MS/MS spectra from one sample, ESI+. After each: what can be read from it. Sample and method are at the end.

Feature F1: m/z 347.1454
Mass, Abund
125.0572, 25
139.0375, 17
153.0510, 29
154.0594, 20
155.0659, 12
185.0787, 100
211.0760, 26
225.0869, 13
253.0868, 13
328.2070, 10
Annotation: Ion formula probably C19H23O6+. A better scan would help confirm this. tR 2.3 min.
Peaks: 253.0868 C16H13O3+ | 211.0760 C14H11O2+ | 185.0787 C9H13O4+ | 139.0375 C7H7O3+ | 125.0572 C7H9O2+

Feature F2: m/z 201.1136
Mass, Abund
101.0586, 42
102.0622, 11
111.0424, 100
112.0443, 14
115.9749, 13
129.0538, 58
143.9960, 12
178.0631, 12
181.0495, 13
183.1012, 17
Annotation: Ion formula probably C10H17O4+. A better scan would help confirm this. tR 3.4 min.
Peaks: 183.1012 C10H15O3+ | 129.0538 C6H9O3+ | 111.0424 C6H7O2+ | 101.0586 C5H9O2+
Chance of each structure for C10H16O4 [M+H]+: 1,6-dioxacyclododecane-7,12-dione, O=C1CCCCC(=O)OCCCCO1, p=0.14 | 3-methyl-1,5-dioxacycloundecane-6,11-dione, CC1COC(=O)CCCCC(=O)OC1, p=0.05 | none of these, p=0.81

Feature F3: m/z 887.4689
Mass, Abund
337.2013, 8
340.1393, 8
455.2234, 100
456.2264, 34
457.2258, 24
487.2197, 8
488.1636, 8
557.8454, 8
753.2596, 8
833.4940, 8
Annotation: Ion formula probably C42H72NaO18+. tR 4.3 min.
Peaks: 337.2013 C19H29O5+

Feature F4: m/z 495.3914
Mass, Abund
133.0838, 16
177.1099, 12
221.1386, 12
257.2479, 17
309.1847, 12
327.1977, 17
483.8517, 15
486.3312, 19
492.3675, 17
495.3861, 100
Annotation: Ion formula probably C26H55O8+. tR 6.6 min.

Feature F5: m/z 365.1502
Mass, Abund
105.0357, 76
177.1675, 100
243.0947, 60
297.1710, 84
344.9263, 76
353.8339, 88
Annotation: Ion formula probably C19H22N2NaO4+. This ion alone may not settle the call. tR 6.9 min.

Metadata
Species: Homo sapiens
Mass spectrometer: maXis
Preparation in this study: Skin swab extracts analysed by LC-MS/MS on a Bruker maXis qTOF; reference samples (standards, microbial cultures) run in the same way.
Material: skin swab
Dataset: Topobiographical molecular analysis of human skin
